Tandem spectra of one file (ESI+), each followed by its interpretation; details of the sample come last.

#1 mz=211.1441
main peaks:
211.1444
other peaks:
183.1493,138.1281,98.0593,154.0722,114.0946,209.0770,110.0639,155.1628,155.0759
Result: [M+H]+ of C11H18N2O2; a weak lead is Cyclo(proline-leucine), CC(C)CC1NC(=O)C2CCCN2C1=O or something close to it. tR 3.2 min.

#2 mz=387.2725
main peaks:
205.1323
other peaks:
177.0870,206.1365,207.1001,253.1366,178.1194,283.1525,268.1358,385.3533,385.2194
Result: Best ion formula, uncertain: C20H36N4NaO2+. tR 3.7 min.
Annotated peaks: m/z 178.1194 C9H17NNaO+

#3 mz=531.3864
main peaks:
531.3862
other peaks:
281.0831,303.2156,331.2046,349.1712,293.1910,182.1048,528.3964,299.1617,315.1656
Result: Best ion formula, uncertain: C27H56NaO8+. This ion alone may not settle the call. tR 8.4 min.

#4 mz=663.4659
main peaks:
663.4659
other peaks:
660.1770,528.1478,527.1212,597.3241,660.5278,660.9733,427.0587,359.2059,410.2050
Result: Composition C33H68NaO11+; not identified further. This ion alone may not settle the call. tR 8.5 min.

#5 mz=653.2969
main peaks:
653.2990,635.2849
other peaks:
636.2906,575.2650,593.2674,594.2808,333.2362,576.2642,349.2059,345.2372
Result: Best ion formula, uncertain: C37H41N4O7+. tR 9.4 min.
Annotated peaks: m/z 653.2990 precursor | m/z 635.2849 C37H39N4O6+ loss of H2O | m/z 593.2674 C36H37N2O6+ loss of CH4N2O | m/z 575.2650 C35H35N4O4+ loss of C2H6O3

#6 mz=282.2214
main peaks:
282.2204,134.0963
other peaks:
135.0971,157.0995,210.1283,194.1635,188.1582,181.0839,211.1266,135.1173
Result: Tentatively N-phenyl-4-(2,4,4-trimethylpentan-2-yl)aniline, CC(C)(C)CC(C)(C)c1ccc(Nc2ccccc2)cc1 (C20H27N, [M+H]+). Class: Benzene and substituted derivatives. This scan alone may not settle the call. tR 10.0 min.
Candidates for C20H27N [M+H]+, with the chance of each: N-phenyl-4-(2,4,4-trimethylpentan-2-yl)aniline, CC(C)(C)CC(C)(C)c1ccc(Nc2ccccc2)cc1 (0.51) | DBDPA, CC(C)(C)c1ccc(Nc2ccc(C(C)(C)C)cc2)cc1 (0.09) | 4-(2-methylheptan-2-yl)-N-phenylaniline, CCCCCC(C)(C)c1ccc(Nc2ccccc2)cc1 (0.05) | something else (0.35)
Annotated peaks: m/z 282.2204 precursor | m/z 210.1283 C15H16N+ loss of C5H12 | m/z 157.0995 C12H13+ loss of C8H15N | m/z 135.1173 C10H15+ loss of C10H13N | m/z 134.0963 C9H12N+ loss of C11H16

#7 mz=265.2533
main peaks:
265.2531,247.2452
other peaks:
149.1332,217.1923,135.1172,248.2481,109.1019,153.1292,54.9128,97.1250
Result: Best ion formula, uncertain: C18H33O+. tR 10.3 min.

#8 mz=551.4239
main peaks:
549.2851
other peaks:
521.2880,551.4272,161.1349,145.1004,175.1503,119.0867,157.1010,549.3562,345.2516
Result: Best ion formula, uncertain: C40H55O+. Much of the strong signal is not assigned to this ion. tR 11.4 min.

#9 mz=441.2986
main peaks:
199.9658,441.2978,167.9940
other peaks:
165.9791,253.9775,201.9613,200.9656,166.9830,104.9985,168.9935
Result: Composition C26H42NaO4+; not identified further. This ion alone may not settle the call. tR 12.0 min.

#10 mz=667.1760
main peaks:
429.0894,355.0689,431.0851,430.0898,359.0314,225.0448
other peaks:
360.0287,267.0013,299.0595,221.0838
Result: Likely siloxane background ion. tR 12.8 min.

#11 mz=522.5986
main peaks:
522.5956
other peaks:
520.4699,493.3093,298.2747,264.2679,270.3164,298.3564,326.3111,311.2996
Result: Best ion formula, uncertain: C36H76N+. This scan alone may not settle the call. tR 13.3 min.

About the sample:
Organism: Cyanobacteria
Acquired on: maXis
Preparation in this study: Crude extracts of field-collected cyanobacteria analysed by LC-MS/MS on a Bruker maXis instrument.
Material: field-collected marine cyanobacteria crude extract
Method: maXis LC-MS/MS
Project: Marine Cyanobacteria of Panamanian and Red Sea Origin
